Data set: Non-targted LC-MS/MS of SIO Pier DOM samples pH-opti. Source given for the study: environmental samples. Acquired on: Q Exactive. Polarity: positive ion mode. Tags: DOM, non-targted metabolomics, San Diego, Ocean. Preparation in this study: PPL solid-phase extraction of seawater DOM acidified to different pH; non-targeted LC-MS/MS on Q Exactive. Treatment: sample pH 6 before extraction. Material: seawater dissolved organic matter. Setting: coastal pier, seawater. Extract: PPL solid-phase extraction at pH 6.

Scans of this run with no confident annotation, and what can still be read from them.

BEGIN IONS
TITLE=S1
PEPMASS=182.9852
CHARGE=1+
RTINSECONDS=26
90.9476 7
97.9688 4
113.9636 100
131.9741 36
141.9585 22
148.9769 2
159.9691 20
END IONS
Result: Reads as inorganic or metal-containing ion. Confidence 0.80.

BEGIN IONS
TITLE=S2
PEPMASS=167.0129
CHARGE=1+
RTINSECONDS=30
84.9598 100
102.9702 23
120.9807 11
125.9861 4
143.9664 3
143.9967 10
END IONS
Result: Reads as inorganic or metal-containing ion. Confidence 0.80.

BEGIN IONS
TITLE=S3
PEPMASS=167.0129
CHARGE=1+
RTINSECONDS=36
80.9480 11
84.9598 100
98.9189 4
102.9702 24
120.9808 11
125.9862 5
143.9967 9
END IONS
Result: Reads as inorganic or metal-containing ion. Confidence 0.80.

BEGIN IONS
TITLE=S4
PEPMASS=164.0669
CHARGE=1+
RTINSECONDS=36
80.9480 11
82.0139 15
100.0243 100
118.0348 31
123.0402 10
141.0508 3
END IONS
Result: Reads as magnesium adduct ion (MgC6H10N3O+). Confidence 0.56.

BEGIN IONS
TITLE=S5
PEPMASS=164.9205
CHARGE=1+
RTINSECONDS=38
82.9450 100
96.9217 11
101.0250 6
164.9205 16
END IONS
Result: Reads as inorganic or metal-containing ion. Confidence 0.65.

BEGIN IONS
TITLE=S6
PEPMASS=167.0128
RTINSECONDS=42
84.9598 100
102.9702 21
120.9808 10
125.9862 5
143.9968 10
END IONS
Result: Reads as inorganic or metal-containing ion. Confidence 0.80.

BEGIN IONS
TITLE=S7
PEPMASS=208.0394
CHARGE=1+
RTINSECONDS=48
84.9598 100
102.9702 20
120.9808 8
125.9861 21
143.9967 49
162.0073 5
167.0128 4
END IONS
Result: Reads as calcium adduct ion (CaC7H10N3O2+). Confidence 0.80.

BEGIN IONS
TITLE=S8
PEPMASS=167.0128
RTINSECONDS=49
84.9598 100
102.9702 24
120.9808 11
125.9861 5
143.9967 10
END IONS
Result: Reads as inorganic or metal-containing ion. Confidence 0.80.

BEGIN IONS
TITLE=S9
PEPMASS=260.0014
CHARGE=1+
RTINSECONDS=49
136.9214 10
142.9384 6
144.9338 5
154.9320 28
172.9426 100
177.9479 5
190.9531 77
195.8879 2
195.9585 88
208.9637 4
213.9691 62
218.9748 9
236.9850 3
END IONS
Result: Reads as inorganic or metal-containing ion. Confidence 0.80.

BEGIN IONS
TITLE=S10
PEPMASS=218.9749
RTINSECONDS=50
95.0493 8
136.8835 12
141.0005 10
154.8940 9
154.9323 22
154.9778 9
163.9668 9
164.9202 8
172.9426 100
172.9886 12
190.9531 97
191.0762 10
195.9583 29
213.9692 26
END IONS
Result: Reads as inorganic or metal-containing ion. Confidence 0.80.

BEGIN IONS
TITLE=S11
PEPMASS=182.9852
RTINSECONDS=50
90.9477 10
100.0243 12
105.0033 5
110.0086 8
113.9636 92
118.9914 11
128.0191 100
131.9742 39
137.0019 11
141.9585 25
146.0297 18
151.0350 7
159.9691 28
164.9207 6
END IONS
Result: Reads as inorganic or metal-containing ion. A better scan would help confirm this. Confidence 0.78.

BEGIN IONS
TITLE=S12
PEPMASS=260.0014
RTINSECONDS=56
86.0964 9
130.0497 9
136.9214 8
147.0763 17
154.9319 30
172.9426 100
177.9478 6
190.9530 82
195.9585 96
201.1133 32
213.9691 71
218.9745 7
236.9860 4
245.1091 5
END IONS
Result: Reads as inorganic or metal-containing ion. Confidence 0.80.

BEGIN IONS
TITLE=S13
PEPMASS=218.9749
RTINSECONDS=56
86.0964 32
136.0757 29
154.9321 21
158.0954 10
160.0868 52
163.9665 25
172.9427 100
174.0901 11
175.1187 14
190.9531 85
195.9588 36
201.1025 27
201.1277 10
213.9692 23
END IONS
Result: Reads as inorganic or metal-containing ion. A better scan would help confirm this. Confidence 0.78.

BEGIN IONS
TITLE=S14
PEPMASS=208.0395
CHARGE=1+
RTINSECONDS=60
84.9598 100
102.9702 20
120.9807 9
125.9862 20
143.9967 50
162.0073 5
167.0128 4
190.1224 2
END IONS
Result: Reads as calcium adduct ion (CaC7H10N3O2+). Confidence 0.80.

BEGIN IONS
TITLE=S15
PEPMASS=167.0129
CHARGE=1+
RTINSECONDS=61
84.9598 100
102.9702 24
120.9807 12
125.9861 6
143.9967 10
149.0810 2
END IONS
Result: Reads as inorganic or metal-containing ion. Confidence 0.80.

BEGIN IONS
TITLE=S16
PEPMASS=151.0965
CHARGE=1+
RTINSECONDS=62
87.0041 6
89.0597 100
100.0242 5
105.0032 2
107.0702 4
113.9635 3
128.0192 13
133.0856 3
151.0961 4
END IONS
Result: [M+H]+ of C6H14O4, probably Triethylene glycol, OCCOCCOCCO. Class: Organooxygen compounds. Confidence 0.79.
Chance of each structure for C6H14O4 [M+H]+: Triethylene glycol, OCCOCCOCCO 0.79; none of these 0.21

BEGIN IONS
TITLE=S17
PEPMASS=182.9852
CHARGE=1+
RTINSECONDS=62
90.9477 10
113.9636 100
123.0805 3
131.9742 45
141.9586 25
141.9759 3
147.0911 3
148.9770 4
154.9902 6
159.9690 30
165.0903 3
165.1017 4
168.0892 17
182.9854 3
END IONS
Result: Reads as inorganic or metal-containing ion. A better scan would help confirm this. Confidence 0.78.

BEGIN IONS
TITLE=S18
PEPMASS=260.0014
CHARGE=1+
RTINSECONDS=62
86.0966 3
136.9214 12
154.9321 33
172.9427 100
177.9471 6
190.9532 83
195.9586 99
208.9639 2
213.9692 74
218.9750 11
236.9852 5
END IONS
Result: Reads as inorganic or metal-containing ion. Confidence 0.80.

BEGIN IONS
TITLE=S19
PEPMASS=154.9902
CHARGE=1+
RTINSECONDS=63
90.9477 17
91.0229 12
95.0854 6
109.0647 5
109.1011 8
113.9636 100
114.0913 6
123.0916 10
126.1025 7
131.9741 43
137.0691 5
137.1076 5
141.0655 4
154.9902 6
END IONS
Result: Reads as iron adduct ion (FeC4H7N2O+). Confidence 0.92.

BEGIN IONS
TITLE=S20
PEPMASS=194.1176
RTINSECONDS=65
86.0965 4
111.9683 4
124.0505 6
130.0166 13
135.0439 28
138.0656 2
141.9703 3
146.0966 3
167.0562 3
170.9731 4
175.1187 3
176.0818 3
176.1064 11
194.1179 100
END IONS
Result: Precursor loses H2O to 176.1064, C3H9N to 135.0439. Ion C11H16NO2+, likely [M+H]+ of C11H15NO2; structure open. Confidence 0.83.

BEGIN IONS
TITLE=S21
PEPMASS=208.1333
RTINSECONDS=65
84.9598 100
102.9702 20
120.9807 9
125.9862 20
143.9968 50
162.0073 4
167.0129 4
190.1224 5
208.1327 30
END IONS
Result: Tentative composition C12H18NO2+. The call may need more than this one scan. Some main peaks are unassigned, so the spectrum may be mixed.

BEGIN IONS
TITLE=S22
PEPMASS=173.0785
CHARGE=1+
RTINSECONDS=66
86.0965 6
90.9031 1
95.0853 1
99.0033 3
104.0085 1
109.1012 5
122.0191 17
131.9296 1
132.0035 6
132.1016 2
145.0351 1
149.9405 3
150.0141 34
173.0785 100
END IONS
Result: No annotation.

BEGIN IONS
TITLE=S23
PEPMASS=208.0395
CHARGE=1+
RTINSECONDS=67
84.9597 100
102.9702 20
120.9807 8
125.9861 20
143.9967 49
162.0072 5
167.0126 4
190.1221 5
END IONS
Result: Reads as calcium adduct ion (CaC7H10N3O2+). Confidence 0.80.

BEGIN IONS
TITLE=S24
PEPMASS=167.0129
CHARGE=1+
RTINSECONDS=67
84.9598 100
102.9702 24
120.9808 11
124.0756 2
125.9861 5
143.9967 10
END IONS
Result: Reads as inorganic or metal-containing ion. Confidence 0.80.

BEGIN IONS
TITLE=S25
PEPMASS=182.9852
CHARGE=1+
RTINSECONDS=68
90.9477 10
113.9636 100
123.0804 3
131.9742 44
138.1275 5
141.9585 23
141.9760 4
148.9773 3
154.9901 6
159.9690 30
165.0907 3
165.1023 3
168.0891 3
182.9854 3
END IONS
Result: Reads as inorganic or metal-containing ion. A better scan would help confirm this. Confidence 0.78.

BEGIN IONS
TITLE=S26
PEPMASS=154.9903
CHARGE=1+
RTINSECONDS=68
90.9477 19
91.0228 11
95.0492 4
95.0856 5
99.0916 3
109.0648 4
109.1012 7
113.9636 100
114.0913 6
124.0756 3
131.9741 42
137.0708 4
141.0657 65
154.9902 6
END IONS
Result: Reads as iron adduct ion (FeC4H7N2O+). Confidence 0.92.

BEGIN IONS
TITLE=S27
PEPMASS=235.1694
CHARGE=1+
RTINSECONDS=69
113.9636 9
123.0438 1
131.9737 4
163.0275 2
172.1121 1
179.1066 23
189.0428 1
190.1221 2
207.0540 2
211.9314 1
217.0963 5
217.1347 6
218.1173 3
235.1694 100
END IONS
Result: Precursor loses C4H8 to 179.1066. Composition C15H23O2+; not identified further.

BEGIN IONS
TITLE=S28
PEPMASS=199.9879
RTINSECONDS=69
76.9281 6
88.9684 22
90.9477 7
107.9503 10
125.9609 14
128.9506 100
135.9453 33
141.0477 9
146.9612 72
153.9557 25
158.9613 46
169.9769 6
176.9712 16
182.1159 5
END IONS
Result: Reads as inorganic or metal-containing ion. Confidence 0.80.

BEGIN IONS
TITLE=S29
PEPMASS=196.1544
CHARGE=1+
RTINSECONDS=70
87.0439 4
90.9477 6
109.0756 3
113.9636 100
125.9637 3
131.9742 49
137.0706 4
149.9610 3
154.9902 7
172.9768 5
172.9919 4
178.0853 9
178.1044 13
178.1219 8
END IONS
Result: Reads as inorganic or metal-containing ion. Confidence 0.80.
